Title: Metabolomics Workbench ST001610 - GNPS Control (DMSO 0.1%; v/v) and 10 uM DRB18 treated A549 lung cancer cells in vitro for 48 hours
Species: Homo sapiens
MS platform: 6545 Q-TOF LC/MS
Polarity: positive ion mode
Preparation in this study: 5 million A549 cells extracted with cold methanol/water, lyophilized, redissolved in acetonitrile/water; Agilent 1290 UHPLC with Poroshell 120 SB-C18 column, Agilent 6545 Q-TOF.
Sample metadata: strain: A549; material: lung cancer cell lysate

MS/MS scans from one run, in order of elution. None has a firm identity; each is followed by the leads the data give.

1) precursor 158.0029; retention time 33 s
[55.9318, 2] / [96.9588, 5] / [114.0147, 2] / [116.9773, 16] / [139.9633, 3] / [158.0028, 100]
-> Reads as inorganic or metal-containing ion.

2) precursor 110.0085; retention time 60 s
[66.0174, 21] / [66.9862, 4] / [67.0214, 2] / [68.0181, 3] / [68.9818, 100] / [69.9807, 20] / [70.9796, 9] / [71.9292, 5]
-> Reads as inorganic or metal-containing ion.

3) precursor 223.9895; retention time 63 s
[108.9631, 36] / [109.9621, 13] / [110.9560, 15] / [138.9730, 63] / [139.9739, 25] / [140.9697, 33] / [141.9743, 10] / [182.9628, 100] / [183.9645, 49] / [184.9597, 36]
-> Reads as inorganic or metal-containing ion.

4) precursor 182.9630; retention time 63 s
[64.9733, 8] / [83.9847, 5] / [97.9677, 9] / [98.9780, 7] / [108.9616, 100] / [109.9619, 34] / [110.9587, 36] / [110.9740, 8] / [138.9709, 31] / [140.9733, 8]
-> Reads as inorganic or metal-containing ion.

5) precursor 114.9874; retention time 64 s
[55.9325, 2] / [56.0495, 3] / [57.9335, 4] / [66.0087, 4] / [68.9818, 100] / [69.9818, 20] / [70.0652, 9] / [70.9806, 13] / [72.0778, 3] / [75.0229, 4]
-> Reads as inorganic or metal-containing ion.

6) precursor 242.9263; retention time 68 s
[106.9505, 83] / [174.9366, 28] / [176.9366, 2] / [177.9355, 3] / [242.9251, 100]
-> Reads as inorganic or metal-containing ion.

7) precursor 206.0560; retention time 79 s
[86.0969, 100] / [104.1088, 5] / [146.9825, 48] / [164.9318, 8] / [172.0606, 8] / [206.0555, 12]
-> [M+Na]+ of C5H14NO4P, probably Phosphocholine, C[N+](C)(C)CCOP(=O)([O-])O. Likely class: Organic phosphoric acids and derivatives.
Possible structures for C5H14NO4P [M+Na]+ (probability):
Phosphocholine, C[N+](C)(C)CCOP(=O)([O-])O, p=0.85
none of these, p=0.15

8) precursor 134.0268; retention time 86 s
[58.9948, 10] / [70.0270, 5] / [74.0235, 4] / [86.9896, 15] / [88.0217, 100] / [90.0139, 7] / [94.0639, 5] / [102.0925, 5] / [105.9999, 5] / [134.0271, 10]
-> [M+H]+ of C4H7NO2S, probably Thiazolidine-4-carboxylic acid, O=C(O)C1CSCN1. Likely class: Carboxylic acids and derivatives.
Possible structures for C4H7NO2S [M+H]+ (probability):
Thiazolidine-4-carboxylic acid, O=C(O)C1CSCN1, p=0.81
none of these, p=0.19

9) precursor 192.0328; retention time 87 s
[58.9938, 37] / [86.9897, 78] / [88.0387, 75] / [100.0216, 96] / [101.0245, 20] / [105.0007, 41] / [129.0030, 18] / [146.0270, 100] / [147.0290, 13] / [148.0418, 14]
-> [M+H]+ of C6H9NO4S; best candidate, uncertain: 2-methyl-1,3-thiazolidine-2,4-dicarboxylic acid, CC1(C(=O)O)NC(C(=O)O)CS1.
Possible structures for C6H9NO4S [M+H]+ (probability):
2-methyl-1,3-thiazolidine-2,4-dicarboxylic acid, CC1(C(=O)O)NC(C(=O)O)CS1, p=0.50
2-(carboxymethyl)-1,3-thiazolidine-4-carboxylic acid, O=C(O)CC1NC(C(=O)O)CS1, p=0.06
thiomorpholine-3,5-dicarboxylic acid, O=C(O)C1CSCC(C(=O)O)N1, p=0.06
thiomorpholine-2,5-dicarboxylic acid, O=C(O)C1CSC(C(=O)O)CN1, p=0.05
2-methyl-1,3-thiazolidine-2,5-dicarboxylic acid, CC1(C(=O)O)NCC(C(=O)O)S1, p=0.04
none of these, p=0.29

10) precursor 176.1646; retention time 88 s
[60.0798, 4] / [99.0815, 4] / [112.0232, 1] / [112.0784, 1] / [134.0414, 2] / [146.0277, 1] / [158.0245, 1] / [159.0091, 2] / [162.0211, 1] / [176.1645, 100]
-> Best ion formula, uncertain: C9H22NO2+.

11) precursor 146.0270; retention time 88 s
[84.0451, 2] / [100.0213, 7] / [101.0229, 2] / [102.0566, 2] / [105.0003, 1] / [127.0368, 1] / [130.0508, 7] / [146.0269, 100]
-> Composition C5H8NO2S+; not identified further. This scan alone may not settle the call.

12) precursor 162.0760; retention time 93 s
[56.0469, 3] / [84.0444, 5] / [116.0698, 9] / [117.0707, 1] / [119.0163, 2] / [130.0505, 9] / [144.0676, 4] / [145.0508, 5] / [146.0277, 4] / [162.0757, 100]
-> [M+H]+ of C6H11NO4; best candidate, uncertain: Glutamic acid gamma methyl ester, COC(=O)CCC(N)C(=O)O. Likely class: Carboxylic acids and derivatives. This scan alone may not settle the call.
Possible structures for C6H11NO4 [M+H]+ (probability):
Glutamic acid gamma methyl ester, COC(=O)CCC(N)C(=O)O, p=0.60
methyl glutamate, COC(=O)C(N)CCC(=O)O, p=0.03
none of these, p=0.37

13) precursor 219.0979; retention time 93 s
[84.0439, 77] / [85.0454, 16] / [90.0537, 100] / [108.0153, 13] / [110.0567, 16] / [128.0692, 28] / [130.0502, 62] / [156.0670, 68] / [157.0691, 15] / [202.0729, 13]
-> Composition C8H15N2O5+; not identified further. This scan alone may not settle the call.

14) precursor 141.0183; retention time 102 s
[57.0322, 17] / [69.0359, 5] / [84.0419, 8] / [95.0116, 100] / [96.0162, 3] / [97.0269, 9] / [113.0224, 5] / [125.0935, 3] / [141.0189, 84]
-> Composition C6H5O4+; not identified further. This scan alone may not settle the call.

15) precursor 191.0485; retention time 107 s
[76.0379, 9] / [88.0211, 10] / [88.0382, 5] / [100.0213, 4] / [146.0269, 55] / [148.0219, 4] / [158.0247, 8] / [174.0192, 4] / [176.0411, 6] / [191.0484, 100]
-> Best ion formula, uncertain: C6H11N2O3S+. The call may need more than this one scan.
Possible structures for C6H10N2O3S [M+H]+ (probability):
2-[[(4R)-1,3-thiazolidine-4-carbonyl]amino]acetic acid, O=C(O)CNC(=O)C1CSCN1 (in silico), p=0.12
none of these, p=0.88

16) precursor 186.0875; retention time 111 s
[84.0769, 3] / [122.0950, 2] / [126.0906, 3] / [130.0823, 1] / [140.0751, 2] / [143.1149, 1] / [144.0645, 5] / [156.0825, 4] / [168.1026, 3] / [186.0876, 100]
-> Best ion formula, uncertain: C7H12N3O3+.

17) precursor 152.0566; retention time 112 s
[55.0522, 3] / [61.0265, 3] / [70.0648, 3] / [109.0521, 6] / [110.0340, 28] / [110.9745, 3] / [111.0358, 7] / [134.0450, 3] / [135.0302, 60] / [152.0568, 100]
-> Composition C5H6N5O+; not identified further. Likely class: Imidazopyrimidines. This scan alone may not settle the call.

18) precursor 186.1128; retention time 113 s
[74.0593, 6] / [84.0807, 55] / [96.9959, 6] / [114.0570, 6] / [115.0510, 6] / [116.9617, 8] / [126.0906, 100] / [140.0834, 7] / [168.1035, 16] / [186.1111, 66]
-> Ion C9H16NO3+, likely [M+H]+ of C9H15NO3; structure open.

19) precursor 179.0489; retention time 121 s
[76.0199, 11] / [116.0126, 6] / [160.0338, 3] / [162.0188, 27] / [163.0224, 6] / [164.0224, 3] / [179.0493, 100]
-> Composition C5H11N2O3S+; not identified further. This scan alone may not settle the call.

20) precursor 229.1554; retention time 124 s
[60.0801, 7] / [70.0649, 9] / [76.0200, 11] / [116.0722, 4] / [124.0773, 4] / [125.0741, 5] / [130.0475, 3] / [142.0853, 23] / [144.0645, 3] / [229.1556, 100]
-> Ion C11H21N2O3+, likely [M+H]+ of C11H20N2O3; structure open. This scan alone may not settle the call.

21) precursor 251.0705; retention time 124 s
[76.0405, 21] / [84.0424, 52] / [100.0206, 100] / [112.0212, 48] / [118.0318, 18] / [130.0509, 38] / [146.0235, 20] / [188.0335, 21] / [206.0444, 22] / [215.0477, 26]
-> [M+H]+ of C8H14N2O5S; a weak lead is gamma-Glutamylcysteine, NC(CCC(=O)NC(CS)C(=O)O)C(=O)O or something close to it.

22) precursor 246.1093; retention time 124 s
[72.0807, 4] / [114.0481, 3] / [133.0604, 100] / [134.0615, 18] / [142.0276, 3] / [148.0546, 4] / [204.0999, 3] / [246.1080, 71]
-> Best ion formula, uncertain: C9H16N3O5+.

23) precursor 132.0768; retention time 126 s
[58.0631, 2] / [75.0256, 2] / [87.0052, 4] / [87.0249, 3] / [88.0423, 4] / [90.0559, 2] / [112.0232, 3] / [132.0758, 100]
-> Composition C4H10N3O2+; not identified further. This scan alone may not settle the call.

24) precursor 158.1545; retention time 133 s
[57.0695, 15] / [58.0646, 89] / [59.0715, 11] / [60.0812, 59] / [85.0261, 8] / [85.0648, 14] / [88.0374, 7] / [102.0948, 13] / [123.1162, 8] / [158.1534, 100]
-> [M+H]+ of C9H19NO; best candidate, uncertain: 2,2,6,6-Tetramethyl-4-piperidinol, CC1(C)CC(O)CC(C)(C)N1. Likely class: Piperidines.
Possible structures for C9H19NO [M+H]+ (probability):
2,2,6,6-Tetramethyl-4-piperidinol, CC1(C)CC(O)CC(C)(C)N1, p=0.58
2,2,5,6-tetramethylpiperidin-4-ol, CC1NC(C)(C)CC(O)C1C, p=0.03
none of these, p=0.39

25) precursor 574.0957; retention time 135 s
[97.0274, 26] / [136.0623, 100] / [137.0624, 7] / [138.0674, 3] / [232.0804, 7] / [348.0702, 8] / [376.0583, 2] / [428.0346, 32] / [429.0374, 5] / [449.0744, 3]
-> Ion C16H26N5O14P2+, likely [M+H]+ of C16H25N5O14P2; structure open. Likely class: Purine nucleotides.
Possible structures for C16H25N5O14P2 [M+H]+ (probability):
CC1OC(OP(=O)(O)OP(=O)(O)OCC2OC(n3cnc4c(N)ncnc43)C(O)C2O)C(O)C(O)C1O, p=0.17
CC(OP(=O)(OCC1OC(n2cnc3c(N)ncnc32)C(O)C1O)OP(=O)(O)O)C(O)C(O)C(O)C=O, p=0.04
none of these, p=0.79

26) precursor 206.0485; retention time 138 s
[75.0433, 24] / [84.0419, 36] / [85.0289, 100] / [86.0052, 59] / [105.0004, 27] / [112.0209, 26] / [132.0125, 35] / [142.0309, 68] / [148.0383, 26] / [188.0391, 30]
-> Best ion formula, uncertain: C7H12NO4S+.

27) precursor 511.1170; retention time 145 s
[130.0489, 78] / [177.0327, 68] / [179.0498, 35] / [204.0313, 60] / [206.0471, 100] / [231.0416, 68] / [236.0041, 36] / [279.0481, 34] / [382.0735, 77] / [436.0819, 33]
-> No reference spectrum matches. No formula scored well. Neutral losses: C2H5NO2 to 436.0819, C5H7NO3 to 382.0735. Fragments with one fitting formula: 130.0489 C5H8NO3+.

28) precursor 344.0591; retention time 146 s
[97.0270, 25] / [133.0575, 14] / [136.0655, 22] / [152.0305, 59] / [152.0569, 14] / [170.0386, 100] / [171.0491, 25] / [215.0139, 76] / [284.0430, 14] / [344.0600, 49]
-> Best ion formula, uncertain: C11H15NNaO10+. This ion alone may not settle the call.

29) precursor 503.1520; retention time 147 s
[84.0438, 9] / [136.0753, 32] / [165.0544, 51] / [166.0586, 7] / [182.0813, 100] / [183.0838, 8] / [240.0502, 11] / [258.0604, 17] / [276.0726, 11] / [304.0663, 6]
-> Best ion formula, uncertain: C20H27N2O13+.
Possible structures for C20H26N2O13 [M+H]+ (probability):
O=C(O)CCC(NC(=O)C(O)C(O)C(O)C(O)C(=O)O)C(=O)NC(Cc1ccc(O)cc1)C(=O)O (in silico), p=0.13
none of these, p=0.87

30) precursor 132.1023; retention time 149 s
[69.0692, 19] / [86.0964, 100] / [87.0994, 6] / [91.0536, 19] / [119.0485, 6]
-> [M+H]+ of C6H13NO2; a weak lead is Leucine, CC(C)CC(N)C(=O)O or something close to it. Likely class: Carboxylic acids and derivatives.
Possible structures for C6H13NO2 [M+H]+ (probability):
Leucine, CC(C)CC(N)C(=O)O, p=0.59
Isoleucine, CCC(C)C(N)C(=O)O, p=0.05
none of these, p=0.36

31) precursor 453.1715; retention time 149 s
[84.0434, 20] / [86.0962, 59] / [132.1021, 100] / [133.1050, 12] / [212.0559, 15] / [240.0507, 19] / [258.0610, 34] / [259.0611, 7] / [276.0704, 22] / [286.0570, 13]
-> Best ion formula, uncertain: C17H29N2O12+. Likely class: Carboxylic acids and derivatives.

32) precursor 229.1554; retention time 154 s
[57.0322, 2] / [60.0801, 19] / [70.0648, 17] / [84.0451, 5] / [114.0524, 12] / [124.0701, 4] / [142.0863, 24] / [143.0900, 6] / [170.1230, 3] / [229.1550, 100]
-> [M]+ of C11H21N2O3; best candidate, uncertain: Tmap, CC(C(=O)N1CCCC1C(=O)[O-])[N+](C)(C)C. Likely class: Carboxylic acids and derivatives.
Possible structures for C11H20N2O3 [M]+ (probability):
Tmap, CC(C(=O)N1CCCC1C(=O)[O-])[N+](C)(C)C, p=0.68
none of these, p=0.32

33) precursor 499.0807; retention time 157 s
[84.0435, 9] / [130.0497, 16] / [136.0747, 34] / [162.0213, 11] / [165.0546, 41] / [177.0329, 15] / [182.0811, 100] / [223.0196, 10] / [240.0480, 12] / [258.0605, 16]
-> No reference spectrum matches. No formula scored well. Fragments with one fitting formula: 130.0497 C5H8NO3+, 84.0435 C4H6NO+.

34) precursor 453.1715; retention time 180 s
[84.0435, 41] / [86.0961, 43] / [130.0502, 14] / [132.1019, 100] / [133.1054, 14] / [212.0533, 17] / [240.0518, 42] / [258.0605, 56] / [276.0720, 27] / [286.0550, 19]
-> Best ion formula, uncertain: C17H29N2O12+. Likely class: Carboxylic acids and derivatives.
